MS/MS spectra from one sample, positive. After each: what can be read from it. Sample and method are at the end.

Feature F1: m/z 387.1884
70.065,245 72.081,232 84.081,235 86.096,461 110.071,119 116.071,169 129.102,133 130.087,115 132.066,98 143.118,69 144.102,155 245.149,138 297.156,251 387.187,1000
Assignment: Assigned ions: 297.156 C13H21N4O4+, 86.096 C5H12N+, 84.081 C5H10N+, 70.065 C4H8N+. Best ion formula, uncertain: C16H27N4O7+. Elutes at 2.1 min.

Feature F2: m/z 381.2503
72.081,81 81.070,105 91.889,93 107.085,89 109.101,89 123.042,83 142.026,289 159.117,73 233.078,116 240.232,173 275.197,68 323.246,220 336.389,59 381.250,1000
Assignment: Precursor loses C2H8NO4P to 240.232. Small ions: 159.117 C12H15+, 109.101 C8H13+, 107.085 C8H11+, 81.070 C6H9+, 72.081 C4H10N+. Elutes at 4.2 min.

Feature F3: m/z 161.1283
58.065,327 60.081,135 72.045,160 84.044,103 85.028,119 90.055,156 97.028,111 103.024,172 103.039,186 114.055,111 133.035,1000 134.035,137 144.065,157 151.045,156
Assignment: The ion is C7H17N2O2+. Some main peaks are unassigned, so the spectrum may be mixed. Elutes at 0.2 min.

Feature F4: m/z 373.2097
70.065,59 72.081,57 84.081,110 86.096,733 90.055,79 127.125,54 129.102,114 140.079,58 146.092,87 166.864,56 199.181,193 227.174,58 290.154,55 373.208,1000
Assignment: Small ions: 146.092 C5H12N3O2+, 129.102 C6H13N2O+, 90.055 C3H8NO2+, 86.096 C5H12N+, 84.081 C5H10N+, 72.081 C4H10N+, 70.065 C4H8N+. Elutes at 1.6 min.

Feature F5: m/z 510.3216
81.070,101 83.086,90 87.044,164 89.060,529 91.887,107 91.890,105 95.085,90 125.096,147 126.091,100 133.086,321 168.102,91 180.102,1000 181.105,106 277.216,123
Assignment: Best ion formula, uncertain: C31H44NO5+. The call may need more than this one scan. Elutes at 3.4 min.

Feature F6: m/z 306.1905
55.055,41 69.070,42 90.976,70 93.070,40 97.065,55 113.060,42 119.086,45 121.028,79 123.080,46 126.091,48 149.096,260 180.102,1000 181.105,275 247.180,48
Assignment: Best ion formula, uncertain: C14H28NO6+. This ion alone may not settle the call. Some main peaks are unassigned, so the spectrum may be mixed. Elutes at 4.2 min.

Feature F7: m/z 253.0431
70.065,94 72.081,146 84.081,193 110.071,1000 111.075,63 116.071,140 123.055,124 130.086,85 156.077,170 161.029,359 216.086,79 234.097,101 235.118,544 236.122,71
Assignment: Small ions: 123.055 C6H7N2O+, 70.065 C4H8N+. Elutes at 0.2 min.

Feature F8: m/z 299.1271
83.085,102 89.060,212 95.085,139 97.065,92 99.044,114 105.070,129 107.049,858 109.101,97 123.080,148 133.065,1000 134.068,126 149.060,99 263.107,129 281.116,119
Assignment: Precursor loses H2O to 281.116, 2 H2O to 263.107. Likely Enterolactone, O=C1OCC(Cc2cccc(O)c2)C1Cc1cccc(O)c1 (C18H18O4, [M+H]+). Elutes at 3.8 min.
Candidates for C18H18O4 [M+H]+, with the chance of each: Enterolactone, O=C1OCC(Cc2cccc(O)c2)C1Cc1cccc(O)c1, p=78%; 4,5-bis[(3-hydroxyphenyl)methyl]oxolan-3-one, O=C1COC(Cc2cccc(O)c2)C1Cc1cccc(O)c1, p=8%; not listed, p=14%

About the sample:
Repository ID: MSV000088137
